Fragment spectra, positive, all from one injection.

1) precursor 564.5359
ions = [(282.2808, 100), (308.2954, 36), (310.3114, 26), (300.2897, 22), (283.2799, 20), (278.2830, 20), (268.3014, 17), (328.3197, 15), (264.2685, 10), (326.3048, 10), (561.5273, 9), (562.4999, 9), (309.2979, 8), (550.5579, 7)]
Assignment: Candidate ion formulas, none certain: C36H70NO3+ 0.77. If right, neutral C36H69NO3, [M+H]+. If C36H70NO3+: main product ions: 326.3048 C20H40NO2+, 310.3114 C20H40NO+, 308.2954 C20H38NO+, 300.2897 C18H38NO2+, 282.2808 C18H36NO+, 268.3014 C18H38N+, 264.2685 C18H34N+. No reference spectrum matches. tR 11.7 min.

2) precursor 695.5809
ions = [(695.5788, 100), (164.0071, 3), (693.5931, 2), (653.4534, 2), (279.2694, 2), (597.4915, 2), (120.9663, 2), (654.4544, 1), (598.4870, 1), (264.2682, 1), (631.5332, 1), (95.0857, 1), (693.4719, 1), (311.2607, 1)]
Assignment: By mass alone: 95.0857 C7H11+. Formula: undetermined. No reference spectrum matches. tR 12.0 min.

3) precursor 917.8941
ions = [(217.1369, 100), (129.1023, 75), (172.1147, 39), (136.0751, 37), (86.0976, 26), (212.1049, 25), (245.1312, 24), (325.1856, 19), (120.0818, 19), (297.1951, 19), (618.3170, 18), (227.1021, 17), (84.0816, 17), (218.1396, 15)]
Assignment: By mass alone: 120.0818 C8H10N+, 84.0816 C5H10N+. Formula: undetermined. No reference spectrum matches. tR 12.4 min.

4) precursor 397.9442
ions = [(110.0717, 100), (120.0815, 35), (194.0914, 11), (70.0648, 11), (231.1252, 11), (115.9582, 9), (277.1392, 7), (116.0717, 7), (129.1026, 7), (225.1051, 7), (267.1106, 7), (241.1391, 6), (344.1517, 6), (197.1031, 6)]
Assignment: By mass alone: 129.1026 C6H13N2O+, 120.0815 C8H10N+, 116.0717 C5H10NO2+, 110.0717 C5H8N3+, 70.0648 C4H8N+. Formula: undetermined. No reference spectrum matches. tR 12.4 min.

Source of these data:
Organism: Homo sapiens
Instrument: maXis
Preparation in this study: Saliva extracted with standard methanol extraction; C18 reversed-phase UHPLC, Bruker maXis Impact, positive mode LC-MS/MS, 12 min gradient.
Time: time point 1
Treatment: before tooth brushing
Material: saliva
Extract: methanol
Dataset: SEED - Saliva Metabolomics
